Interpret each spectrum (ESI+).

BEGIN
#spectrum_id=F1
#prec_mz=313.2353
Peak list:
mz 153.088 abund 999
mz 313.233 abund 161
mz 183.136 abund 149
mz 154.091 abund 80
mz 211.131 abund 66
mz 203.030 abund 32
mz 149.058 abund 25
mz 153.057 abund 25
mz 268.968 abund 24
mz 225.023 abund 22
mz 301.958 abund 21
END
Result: Best ion formula, uncertain: C18H33O4+. This scan alone may not settle the call. Much of the strong signal is not assigned to this ion. tR 7.9 min.

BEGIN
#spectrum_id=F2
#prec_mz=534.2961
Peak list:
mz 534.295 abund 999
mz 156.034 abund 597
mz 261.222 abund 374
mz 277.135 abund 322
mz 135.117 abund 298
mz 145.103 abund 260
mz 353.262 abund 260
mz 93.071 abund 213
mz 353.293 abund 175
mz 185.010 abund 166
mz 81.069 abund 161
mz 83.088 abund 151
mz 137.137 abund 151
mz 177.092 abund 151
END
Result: No formula scored well. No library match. tR 6.9 min.

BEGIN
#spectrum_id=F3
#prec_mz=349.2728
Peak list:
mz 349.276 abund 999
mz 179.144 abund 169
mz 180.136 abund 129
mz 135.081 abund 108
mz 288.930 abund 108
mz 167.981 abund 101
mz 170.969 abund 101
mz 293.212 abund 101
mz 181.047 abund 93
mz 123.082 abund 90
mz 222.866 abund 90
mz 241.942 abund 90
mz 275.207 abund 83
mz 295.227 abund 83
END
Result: Best ion formula, uncertain: C22H37O3+. tR 8.4 min.

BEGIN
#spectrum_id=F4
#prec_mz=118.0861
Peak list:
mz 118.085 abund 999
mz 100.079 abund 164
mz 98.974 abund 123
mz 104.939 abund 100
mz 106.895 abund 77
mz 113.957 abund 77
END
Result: Composition C5H12NO2+; not identified further. tR 6.7 min.

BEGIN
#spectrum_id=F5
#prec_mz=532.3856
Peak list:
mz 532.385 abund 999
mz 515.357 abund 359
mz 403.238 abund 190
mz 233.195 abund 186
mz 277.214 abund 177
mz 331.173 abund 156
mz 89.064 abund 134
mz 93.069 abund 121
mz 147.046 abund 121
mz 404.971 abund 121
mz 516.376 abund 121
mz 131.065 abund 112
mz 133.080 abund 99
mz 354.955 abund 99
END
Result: Best ion formula, uncertain: C28H54NO8+. This scan alone may not settle the call. tR 7.6 min.

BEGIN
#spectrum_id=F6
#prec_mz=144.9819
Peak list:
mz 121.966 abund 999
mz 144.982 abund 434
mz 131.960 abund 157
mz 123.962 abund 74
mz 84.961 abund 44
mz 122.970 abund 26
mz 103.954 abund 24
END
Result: Reads as inorganic or metal-containing ion. tR 8.2 min.

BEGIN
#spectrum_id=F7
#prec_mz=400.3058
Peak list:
mz 271.154 abund 999 = C14H23O5+ (C8H19N lost)
mz 165.091 abund 439 = C10H13O2+
mz 121.063 abund 389 = C8H9O+
mz 383.278 abund 389 = C22H39O5+ (NH3 lost)
mz 272.154 abund 360
mz 277.215 abund 207
mz 384.286 abund 118
mz 363.181 abund 103
mz 133.087 abund 93
mz 183.085 abund 86
mz 150.068 abund 82
mz 177.096 abund 82
mz 373.973 abund 82
mz 134.083 abund 78
END
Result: Composition C22H42NO5+; not identified further. This scan alone may not settle the call. tR 7.5 min.

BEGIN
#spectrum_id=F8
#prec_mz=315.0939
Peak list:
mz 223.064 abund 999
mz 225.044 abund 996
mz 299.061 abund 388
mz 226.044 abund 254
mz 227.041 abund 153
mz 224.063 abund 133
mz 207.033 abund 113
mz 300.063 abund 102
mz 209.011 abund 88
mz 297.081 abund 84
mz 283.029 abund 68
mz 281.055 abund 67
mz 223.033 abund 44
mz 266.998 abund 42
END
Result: Reads as siloxane background ion. tR 6.6 min.

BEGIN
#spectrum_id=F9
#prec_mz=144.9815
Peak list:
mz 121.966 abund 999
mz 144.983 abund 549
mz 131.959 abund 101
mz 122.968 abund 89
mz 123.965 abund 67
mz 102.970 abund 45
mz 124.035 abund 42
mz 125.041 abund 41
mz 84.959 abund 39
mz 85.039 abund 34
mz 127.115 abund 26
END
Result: Reads as inorganic or metal-containing ion. tR 7.1 min.

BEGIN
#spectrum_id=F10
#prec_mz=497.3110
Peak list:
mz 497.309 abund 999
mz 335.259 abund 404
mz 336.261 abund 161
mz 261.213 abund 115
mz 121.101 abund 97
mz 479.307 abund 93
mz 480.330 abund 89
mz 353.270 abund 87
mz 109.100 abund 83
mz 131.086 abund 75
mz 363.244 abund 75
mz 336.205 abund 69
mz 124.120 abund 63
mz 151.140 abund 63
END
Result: Best ion formula, uncertain: C27H45O8+. tR 6.9 min.

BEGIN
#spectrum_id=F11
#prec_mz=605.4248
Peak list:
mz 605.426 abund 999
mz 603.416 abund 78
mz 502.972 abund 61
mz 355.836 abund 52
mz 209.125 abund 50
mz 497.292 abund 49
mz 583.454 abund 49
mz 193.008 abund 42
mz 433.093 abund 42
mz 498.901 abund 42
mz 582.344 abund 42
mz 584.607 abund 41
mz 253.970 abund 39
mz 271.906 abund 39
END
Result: Best ion formula, uncertain: C30H62NaO10+. This scan alone may not settle the call. tR 7.7 min.

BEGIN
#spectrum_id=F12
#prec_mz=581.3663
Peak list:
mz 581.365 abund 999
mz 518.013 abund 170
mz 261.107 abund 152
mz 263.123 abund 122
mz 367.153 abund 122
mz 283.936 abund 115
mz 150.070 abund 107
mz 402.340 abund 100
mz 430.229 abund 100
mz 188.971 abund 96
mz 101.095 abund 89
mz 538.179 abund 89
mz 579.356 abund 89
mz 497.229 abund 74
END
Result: Composition C30H54NaO9+; not identified further. Another ion of the same compound would help confirm this. tR 7.6 min.

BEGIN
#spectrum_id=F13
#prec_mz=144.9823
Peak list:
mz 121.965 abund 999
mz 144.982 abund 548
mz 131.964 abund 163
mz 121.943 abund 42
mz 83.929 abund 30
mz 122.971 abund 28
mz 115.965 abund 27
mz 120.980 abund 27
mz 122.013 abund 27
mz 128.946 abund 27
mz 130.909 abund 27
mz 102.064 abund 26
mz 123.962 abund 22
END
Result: Reads as inorganic or metal-containing ion. tR 7.4 min.

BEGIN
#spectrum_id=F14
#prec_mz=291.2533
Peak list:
mz 109.101 abund 999 = C8H13+ (C8H22O4 lost)
mz 113.095 abund 819 = C7H13O+ (C9H22O3 lost)
mz 145.123 abund 276 = C8H17O2+ (C8H18O2 lost)
mz 97.099 abund 241
mz 127.113 abund 216
mz 114.100 abund 151
mz 113.063 abund 125
mz 236.878 abund 120
mz 288.978 abund 120
mz 127.094 abund 105
mz 212.999 abund 105
mz 146.129 abund 100
mz 128.112 abund 90
mz 159.005 abund 90
END
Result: Best ion formula, uncertain: C16H35O4+. tR 7.9 min.
Chance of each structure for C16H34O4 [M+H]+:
Luperox 101, CC(C)(C)OOC(C)(C)CCC(C)(C)OOC(C)(C)C: 0.36
2,2,4,7,7,8-hexamethyldecane-1,4,6,9-tetrol, CC(O)C(C)C(C)(C)C(O)CC(C)(O)CC(C)(C)CO: 0.03
1,8-dihydroperoxy-2,2,3,3,6,6,7,7-octamethyloctane, CC(C)(CCC(C)(C)C(C)(C)COO)C(C)(C)COO: 0.03
something else: 0.58

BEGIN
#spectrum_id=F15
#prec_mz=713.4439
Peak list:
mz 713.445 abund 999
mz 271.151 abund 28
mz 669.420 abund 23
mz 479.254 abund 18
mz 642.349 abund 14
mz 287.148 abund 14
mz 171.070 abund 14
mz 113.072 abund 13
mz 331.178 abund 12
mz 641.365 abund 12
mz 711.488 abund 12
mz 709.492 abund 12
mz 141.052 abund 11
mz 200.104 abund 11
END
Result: No formula scored well. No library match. tR 7.6 min.

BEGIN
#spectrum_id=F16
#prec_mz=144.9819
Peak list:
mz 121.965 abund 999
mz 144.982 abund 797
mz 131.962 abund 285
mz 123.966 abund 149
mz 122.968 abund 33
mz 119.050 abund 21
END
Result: Reads as inorganic or metal-containing ion. tR 8.6 min.

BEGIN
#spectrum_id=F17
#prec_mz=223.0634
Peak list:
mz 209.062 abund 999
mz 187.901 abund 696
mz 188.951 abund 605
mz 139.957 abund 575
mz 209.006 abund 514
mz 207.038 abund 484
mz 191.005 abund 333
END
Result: Reads as siloxane background ion. This scan alone may not settle the call. tR 8.0 min.

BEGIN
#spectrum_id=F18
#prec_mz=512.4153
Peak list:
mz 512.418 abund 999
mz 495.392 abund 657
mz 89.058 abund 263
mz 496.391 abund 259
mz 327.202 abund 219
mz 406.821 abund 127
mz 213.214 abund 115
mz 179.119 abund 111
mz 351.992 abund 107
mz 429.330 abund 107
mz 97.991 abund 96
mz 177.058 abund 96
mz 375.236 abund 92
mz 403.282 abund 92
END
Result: Composition C26H58NO8+; not identified further. This scan alone may not settle the call. tR 8.5 min.

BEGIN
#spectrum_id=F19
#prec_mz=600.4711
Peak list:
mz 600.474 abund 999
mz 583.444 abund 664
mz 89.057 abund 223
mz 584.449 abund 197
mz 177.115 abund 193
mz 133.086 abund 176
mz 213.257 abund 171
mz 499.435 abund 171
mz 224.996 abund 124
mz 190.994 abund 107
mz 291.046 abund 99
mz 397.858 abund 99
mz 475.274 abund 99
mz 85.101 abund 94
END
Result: Losses from the precursor: NH3 to 583.444. No formula scored well. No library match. tR 8.4 min.

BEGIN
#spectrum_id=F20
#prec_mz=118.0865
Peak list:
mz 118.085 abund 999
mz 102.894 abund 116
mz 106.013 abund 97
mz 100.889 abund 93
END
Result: Best ion formula, uncertain: C5H12NO2+. tR 7.3 min.

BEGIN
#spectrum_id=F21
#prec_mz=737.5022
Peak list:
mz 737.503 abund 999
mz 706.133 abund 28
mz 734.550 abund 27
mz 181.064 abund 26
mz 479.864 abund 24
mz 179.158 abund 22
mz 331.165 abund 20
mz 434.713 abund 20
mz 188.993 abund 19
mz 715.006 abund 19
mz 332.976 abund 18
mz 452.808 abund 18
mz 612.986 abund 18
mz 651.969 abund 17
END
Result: Best ion formula, uncertain: C36H74NaO13+. Another ion of the same compound would help confirm this. tR 6.8 min.

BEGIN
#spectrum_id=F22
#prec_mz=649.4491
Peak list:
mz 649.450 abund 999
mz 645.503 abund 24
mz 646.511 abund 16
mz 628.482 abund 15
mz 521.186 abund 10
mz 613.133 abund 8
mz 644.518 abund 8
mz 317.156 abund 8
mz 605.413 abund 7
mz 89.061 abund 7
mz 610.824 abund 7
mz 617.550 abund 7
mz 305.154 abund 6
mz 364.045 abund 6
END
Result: Best ion formula, uncertain: C32H66NaO11+. Another ion of the same compound would help confirm this. tR 8.4 min.

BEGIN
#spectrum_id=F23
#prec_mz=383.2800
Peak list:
mz 271.155 abund 999 = C14H23O5+ (C8H16 lost)
mz 272.158 abund 213
mz 121.065 abund 140 = C8H9O+
mz 117.071 abund 128 = C9H9+
mz 210.126 abund 108
mz 165.088 abund 83
mz 209.129 abund 83
mz 144.094 abund 80
mz 177.922 abund 80
mz 192.028 abund 80
mz 124.989 abund 77
mz 153.090 abund 74 = C9H13O2+
mz 119.052 abund 71
mz 178.104 abund 63
END
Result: Ion C22H39O5+, likely [M+H]+ of C22H38O5; structure open. tR 7.5 min.

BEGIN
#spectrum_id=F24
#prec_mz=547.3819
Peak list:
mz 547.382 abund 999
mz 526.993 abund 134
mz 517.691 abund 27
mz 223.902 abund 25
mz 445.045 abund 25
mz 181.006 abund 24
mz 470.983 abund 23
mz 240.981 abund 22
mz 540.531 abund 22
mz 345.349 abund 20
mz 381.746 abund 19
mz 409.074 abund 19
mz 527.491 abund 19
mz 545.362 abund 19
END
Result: Best ion formula, uncertain: C27H56NaO9+. Another ion of the same compound would help confirm this. tR 7.1 min.

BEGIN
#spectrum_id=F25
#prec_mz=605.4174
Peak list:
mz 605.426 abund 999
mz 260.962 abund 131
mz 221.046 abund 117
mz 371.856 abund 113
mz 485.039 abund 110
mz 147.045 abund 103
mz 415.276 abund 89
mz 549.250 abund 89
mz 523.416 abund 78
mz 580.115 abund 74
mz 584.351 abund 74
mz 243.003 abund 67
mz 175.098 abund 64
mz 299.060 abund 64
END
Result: Best ion formula, uncertain: C30H62NaO10+. This scan alone may not settle the call. tR 7.7 min.

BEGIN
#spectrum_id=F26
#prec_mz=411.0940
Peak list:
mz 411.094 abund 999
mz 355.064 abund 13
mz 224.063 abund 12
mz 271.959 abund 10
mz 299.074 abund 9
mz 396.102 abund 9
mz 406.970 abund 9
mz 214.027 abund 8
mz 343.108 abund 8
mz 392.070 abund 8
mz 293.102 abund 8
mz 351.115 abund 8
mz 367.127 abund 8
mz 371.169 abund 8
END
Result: Best ion formula, uncertain: C22H16N2NaO5+. This scan alone may not settle the call. tR 8.0 min.

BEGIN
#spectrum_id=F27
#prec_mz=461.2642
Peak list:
mz 335.258 abund 999 = C21H35O3+ (C2H7O4P lost)
mz 336.266 abund 219
mz 183.039 abund 102
mz 98.983 abund 74 = H4O4P+
mz 461.263 abund 72 = C23H42O7P+ (precursor)
mz 337.262 abund 69
mz 201.055 abund 59 = C12H9O3+
mz 410.089 abund 44
mz 261.200 abund 40
mz 262.237 abund 38
mz 123.121 abund 34
mz 194.035 abund 34
mz 109.101 abund 32
mz 443.262 abund 32
END
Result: [M+H]+ of C23H41O7P; a weak lead is CCC=CCC=CCC=CCCCCCCCC(=O)OCC(O)COP(=O)(O)OCC or something close to it. Class: Glycerophospholipids. tR 7.4 min.
Chance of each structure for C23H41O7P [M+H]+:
CCC=CCC=CCC=CCCCCCCCC(=O)OCC(O)COP(=O)(O)OCC: 0.53
something else: 0.47

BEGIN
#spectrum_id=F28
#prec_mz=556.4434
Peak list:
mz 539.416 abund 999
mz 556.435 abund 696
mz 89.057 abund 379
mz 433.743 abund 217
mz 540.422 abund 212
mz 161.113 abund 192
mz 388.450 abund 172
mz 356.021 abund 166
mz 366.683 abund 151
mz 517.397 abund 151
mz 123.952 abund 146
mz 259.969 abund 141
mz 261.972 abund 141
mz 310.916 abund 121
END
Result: Best ion formula, uncertain: C28H62NO9+. This scan alone may not settle the call. tR 8.5 min.

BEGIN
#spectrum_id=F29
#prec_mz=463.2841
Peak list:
mz 337.275 abund 999 = C21H37O3+ (C2H7O4P lost)
mz 338.279 abund 371
mz 183.043 abund 187 = C12H7O2+
mz 127.016 abund 64
mz 135.118 abund 56
mz 336.973 abund 46
mz 215.860 abund 45
mz 128.021 abund 39
mz 337.166 abund 39
mz 155.012 abund 38
mz 445.262 abund 37
mz 423.149 abund 36
mz 339.285 abund 35
mz 420.848 abund 35
END
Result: [M+H]+ of C23H43O7P; a weak lead is CCCCCC=CCC=CCCCCCCCC(=O)OCC(O)COP(=O)(O)OCC or something close to it. This scan alone may not settle the call. tR 8.0 min.
Chance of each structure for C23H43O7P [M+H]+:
CCCCCC=CCC=CCCCCCCCC(=O)OCC(O)COP(=O)(O)OCC: 0.62
something else: 0.38

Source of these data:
Species: Citrus medica
Instrument: maXis 4G
This injection: extract: ethanol; material: leaf; strain: Citron
Study: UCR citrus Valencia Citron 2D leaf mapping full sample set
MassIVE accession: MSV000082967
